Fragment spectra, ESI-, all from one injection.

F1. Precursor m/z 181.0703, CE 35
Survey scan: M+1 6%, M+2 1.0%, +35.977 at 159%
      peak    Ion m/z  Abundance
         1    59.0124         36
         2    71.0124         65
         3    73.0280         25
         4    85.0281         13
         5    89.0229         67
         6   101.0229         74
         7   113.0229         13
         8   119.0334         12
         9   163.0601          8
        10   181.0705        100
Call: Tentative composition C6H13O6-. May be an in-source fragment. Retention 6.9 min.

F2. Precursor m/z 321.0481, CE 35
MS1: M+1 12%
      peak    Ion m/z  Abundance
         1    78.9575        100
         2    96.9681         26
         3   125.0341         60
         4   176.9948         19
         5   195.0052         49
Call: Ion formula C10H14N2O8P-; adduct and structure open. Retention 7.0 min.

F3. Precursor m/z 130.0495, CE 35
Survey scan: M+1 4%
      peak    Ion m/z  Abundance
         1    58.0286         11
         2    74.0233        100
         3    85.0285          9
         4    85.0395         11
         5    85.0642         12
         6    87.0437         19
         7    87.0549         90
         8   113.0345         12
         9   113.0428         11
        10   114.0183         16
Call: Mass differences fit HNCO to 87.0437. By mass alone: 85.0395 C3H5N2O-, 58.0286 C2H4NO-. No formula scored well. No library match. Retention 6.8 min.

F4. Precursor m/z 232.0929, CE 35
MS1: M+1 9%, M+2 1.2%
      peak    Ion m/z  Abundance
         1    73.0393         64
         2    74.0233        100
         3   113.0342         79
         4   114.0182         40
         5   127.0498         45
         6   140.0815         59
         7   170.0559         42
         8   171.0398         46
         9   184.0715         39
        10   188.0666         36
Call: Ion C8H14N3O5-, likely [M-H]- of C8H15N3O5; structure open. Retention 6.7 min.

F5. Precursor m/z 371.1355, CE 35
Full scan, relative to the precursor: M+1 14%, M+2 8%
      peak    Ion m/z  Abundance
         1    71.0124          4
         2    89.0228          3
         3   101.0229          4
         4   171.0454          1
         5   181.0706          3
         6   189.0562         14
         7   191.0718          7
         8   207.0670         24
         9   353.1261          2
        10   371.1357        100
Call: Tentative composition C14H24FO10-. Retention 6.8 min.
Peak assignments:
- m/z 181.0706 C6H13O6- (loss of C8H11FO4)
- m/z 191.0718 C8H12FO4- (loss of C6H12O6)
- m/z 353.1261 C14H22FO9- (loss of H2O)
- m/z 371.1357 C14H24FO10- (precursor)

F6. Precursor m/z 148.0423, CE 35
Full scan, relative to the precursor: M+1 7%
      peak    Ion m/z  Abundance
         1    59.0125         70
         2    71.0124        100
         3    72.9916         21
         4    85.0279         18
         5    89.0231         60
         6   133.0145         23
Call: Tentative composition C5H10NO2S-. Retention 6.5 min.

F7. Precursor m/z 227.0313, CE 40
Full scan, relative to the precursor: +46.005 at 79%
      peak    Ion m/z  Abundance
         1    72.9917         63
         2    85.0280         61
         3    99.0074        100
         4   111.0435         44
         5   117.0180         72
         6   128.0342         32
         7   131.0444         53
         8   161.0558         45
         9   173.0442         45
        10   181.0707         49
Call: No formula scored well. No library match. Retention 7.0 min.

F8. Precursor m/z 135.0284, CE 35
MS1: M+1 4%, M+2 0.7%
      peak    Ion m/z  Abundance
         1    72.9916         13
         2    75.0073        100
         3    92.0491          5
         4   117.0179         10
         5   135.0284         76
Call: Ion formula C4H7O5-; adduct and structure open. Some main peaks are unassigned, so the spectrum may be mixed. Retention 6.5 min.

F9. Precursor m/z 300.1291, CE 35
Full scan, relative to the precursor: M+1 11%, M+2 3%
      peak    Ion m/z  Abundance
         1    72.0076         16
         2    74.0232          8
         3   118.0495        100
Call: No formula scored well. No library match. Retention 7.0 min.

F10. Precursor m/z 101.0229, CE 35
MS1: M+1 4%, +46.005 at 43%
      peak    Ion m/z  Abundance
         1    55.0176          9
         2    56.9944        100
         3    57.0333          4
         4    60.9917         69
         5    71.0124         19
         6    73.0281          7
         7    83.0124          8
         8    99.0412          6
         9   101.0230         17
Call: Mass differences fit CH2O to 71.0124. By mass alone: 55.0176 C3H3O-. No formula scored well. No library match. Retention 6.9 min.

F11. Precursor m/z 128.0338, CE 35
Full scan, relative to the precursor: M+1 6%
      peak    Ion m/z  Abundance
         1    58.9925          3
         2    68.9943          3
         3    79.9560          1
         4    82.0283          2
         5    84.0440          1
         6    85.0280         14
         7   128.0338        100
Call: Mass differences fit HNCO to 85.0280, CH2O2 to 82.0283. No formula scored well. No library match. Retention 6.9 min.

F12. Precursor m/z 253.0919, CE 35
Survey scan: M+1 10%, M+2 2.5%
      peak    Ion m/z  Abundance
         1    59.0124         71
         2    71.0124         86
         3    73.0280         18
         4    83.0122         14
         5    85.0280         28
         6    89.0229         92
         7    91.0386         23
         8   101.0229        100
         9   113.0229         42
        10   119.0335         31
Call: Tentative composition C9H17O8-. This spectrum alone may not be enough to confirm it. Some main peaks are unassigned, so the spectrum may be mixed. Retention 6.2 min.

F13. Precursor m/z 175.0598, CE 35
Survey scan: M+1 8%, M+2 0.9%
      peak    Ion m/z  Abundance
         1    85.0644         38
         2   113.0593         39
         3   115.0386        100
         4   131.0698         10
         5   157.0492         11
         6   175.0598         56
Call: Tentative composition C7H11O5-. This spectrum alone may not be enough to confirm it. Retention 6.4 min.

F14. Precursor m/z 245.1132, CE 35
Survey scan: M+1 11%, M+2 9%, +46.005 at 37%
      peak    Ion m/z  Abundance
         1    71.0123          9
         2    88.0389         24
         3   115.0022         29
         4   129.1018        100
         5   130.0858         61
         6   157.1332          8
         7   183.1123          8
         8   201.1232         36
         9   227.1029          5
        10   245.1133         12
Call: Tentative composition C10H17N2O5-. This spectrum alone may not be enough to confirm it. Retention 6.1 min.

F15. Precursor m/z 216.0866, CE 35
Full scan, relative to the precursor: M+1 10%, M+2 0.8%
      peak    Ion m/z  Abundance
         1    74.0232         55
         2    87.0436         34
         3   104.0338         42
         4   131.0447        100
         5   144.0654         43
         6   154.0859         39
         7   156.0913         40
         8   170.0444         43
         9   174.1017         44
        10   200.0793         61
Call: Tentative composition C9H14NO5-. Some main peaks are unassigned, so the spectrum may be mixed. Retention 6.1 min.

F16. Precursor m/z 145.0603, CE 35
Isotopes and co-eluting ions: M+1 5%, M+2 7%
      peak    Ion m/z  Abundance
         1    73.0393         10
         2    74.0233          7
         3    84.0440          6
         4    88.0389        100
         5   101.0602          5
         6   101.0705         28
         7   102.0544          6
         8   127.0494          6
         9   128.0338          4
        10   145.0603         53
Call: Tentative composition C5H9N2O3-. This spectrum alone may not be enough to confirm it. Some main peaks are unassigned, so the spectrum may be mixed. Retention 6.2 min.

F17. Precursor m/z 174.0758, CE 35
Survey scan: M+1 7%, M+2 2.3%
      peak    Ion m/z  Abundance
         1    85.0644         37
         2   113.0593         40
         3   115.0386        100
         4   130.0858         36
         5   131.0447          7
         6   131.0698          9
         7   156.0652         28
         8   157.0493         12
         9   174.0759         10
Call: Tentative composition C7H12NO4-. Retention 6.3 min.

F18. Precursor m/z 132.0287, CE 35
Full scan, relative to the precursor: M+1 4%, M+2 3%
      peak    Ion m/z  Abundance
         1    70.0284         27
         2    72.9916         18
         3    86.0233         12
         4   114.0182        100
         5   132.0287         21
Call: Mass differences fit H2O to 114.0182, CH2O2 to 86.0233. No formula scored well. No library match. Retention 6.3 min.

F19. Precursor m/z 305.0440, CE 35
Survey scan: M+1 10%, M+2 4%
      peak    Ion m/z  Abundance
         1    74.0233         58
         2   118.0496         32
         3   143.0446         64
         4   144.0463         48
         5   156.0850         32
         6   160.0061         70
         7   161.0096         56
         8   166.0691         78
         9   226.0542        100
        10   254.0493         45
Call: Tentative composition C10H13N2O7S-. Retention 7.0 min.

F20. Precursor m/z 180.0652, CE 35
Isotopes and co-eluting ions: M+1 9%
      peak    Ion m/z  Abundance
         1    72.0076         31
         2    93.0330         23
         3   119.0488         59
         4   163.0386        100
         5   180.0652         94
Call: Ion formula C9H10NO3-; adduct and structure open. A better scan would help confirm this. Retention 6.1 min.

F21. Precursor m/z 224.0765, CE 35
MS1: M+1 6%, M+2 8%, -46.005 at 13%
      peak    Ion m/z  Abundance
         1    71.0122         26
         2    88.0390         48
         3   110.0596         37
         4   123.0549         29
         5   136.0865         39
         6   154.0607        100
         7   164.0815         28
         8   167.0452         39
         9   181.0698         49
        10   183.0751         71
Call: Tentative composition C7H14NO7-. A better scan would help confirm this. Some main peaks are unassigned, so the spectrum may be mixed. Retention 6.7 min.

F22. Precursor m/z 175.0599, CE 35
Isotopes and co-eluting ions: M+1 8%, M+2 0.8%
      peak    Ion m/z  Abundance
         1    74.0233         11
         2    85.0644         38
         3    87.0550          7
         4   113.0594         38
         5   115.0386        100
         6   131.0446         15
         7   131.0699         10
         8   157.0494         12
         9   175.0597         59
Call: Tentative composition C7H11O5-. This spectrum alone may not be enough to confirm it. Retention 6.8 min.

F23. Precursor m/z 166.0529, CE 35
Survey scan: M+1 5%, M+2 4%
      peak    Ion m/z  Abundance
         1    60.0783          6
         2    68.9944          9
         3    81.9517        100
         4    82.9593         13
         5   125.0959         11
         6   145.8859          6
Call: Tentative composition C5H12NO3S-. Another ion of the same compound would help confirm this. Some main peaks are unassigned, so the spectrum may be mixed. Retention 6.3 min.

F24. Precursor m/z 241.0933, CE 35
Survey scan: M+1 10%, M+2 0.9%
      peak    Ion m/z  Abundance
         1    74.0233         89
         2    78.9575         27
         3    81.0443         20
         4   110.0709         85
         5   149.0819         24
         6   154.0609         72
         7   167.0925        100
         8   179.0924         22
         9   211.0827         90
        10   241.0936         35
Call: Likely Ser-His, NC(CO)C(=O)NC(Cc1cnc[nH]1)C(=O)O or a close isomer (C9H14N4O4, [M-H]-). Retention 6.3 min.
Structure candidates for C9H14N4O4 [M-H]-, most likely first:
- 80% Ser-His, NC(CO)C(=O)NC(Cc1cnc[nH]1)C(=O)O
- 3% NC(CO)C(=O)OC(=O)C(N)Cc1cnc[nH]1
- 17% other
Peak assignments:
- m/z 154.0609 C6H8N3O2- (loss of C3H5NO2)
- m/z 167.0925 C7H11N4O- (loss of C2H2O3)
- m/z 179.0924 C8H11N4O- (loss of CH2O3)
- m/z 211.0827 C8H11N4O3- (loss of CH2O)
- m/z 241.0936 C9H13N4O4- (precursor)

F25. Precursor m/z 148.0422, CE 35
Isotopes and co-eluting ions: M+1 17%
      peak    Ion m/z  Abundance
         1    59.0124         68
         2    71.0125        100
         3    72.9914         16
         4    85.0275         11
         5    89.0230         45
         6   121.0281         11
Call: Tentative composition C5H10NO2S-. Retention 6.9 min.

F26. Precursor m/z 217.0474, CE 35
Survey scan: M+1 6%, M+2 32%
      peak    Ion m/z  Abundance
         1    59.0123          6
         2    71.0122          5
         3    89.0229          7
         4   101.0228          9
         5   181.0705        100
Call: [M+Cl]- of C6H14O6; a weak lead is Mannitol, OCC(O)C(O)C(O)C(O)CO or something close to it. Retention 6.9 min.
Structure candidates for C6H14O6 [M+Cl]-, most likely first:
- 54% Mannitol, OCC(O)C(O)C(O)C(O)CO
- 15% 2-(hydroxymethyl)pentane-1,2,3,4,5-pentol, OCC(O)C(O)C(O)(CO)CO
- 31% other
Peak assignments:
- m/z 181.0705 C6H13O6- (loss of HCl)

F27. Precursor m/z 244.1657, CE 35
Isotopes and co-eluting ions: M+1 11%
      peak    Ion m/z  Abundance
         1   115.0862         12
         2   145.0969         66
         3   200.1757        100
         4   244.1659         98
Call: [M-H]- of C11H23N3O3; a weak lead is Valyllysine, CC(C)C(N)C(=O)NC(CCCCN)C(=O)O or something close to it. Retention 6.6 min.
Structure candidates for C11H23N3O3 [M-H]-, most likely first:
- 61% Valyllysine, CC(C)C(N)C(=O)NC(CCCCN)C(=O)O
- 4% 2-amino-6-[(2-amino-3-methylbutanoyl)amino]hexanoic acid, CC(C)C(N)C(=O)NCCCCC(N)C(=O)O
- 35% other
Peak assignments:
- m/z 145.0969 C6H13N2O2- (loss of C5H9NO)
- m/z 200.1757 C10H22N3O- (loss of CO2)
- m/z 244.1659 C11H22N3O3- (precursor)

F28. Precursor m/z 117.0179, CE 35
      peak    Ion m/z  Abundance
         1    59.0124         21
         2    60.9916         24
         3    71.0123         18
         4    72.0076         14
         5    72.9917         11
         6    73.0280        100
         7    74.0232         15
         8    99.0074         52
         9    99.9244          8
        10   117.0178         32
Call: Mass differences fit H2O to 99.0074, CO2 to 73.0280. No formula scored well. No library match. The spectrum may be mixed. Retention 6.5 min.

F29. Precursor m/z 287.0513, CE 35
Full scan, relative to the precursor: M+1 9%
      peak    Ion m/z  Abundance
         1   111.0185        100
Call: Tentative composition C10H11N2O8-. A better scan would help confirm this. Retention 6.5 min.

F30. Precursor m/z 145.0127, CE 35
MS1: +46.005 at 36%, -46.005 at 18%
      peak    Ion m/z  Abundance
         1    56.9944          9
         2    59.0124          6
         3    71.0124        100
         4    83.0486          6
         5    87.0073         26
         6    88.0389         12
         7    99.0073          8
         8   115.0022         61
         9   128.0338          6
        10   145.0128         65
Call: Tentative composition C5H5O5-. This spectrum alone may not be enough to confirm it. Retention 6.9 min.

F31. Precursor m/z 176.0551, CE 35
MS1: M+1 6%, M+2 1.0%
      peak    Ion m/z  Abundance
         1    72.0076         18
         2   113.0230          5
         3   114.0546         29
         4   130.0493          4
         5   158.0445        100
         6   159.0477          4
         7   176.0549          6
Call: Mass differences fit H2O to 158.0445. Tentative formulas, best first: C6H10NO5- (score 0.97, explains 33%). The first would be C6H11NO5 as [M-H]-. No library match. Retention 7.1 min.

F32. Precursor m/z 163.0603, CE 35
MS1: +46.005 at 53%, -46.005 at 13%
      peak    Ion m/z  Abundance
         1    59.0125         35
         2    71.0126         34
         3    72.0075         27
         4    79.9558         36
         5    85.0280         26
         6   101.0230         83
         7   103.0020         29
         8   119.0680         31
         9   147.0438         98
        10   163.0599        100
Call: Tentative composition C6H11O5-. Retention 6.7 min.

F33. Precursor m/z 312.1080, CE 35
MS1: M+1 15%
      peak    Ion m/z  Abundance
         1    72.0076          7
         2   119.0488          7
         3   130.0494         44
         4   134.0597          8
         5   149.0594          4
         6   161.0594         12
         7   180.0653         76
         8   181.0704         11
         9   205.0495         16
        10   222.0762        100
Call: Tentative composition C14H18NO7-. Retention 6.7 min.
Peak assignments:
- m/z 149.0594 C9H9O2- (loss of C5H9NO5)
- m/z 161.0594 C10H9O2- (loss of C4H9NO5)
- m/z 180.0653 C9H10NO3- (loss of C5H8O4)
- m/z 205.0495 C11H9O4- (loss of C3H9NO3)
- m/z 222.0762 C11H12NO4- (loss of C3H6O3)

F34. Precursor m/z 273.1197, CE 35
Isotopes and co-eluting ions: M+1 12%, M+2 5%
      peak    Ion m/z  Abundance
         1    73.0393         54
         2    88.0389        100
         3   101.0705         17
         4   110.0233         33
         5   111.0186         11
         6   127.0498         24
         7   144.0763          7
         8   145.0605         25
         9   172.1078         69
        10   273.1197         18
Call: Tentative composition C10H17N4O5-. Retention 6.2 min.
Peak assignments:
- m/z 145.0605 C5H9N2O3- (loss of C5H8N2O2)
- m/z 172.1078 C7H14N3O2- (loss of C3H3NO3)
- m/z 273.1197 C10H17N4O5- (precursor)

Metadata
Organism or sample type: Saccharomyces cerevisiae
MS platform: Thermo Q Exactive Orbitrap
Medium: yeast Synthetic Complete Medium
Extract: 80% methanol
Material: yeast cells
Genotype: wild type
Project: A pathogenic role for histone H3 copper reductase activity in a yeast model of Friedreich’s Ataxia
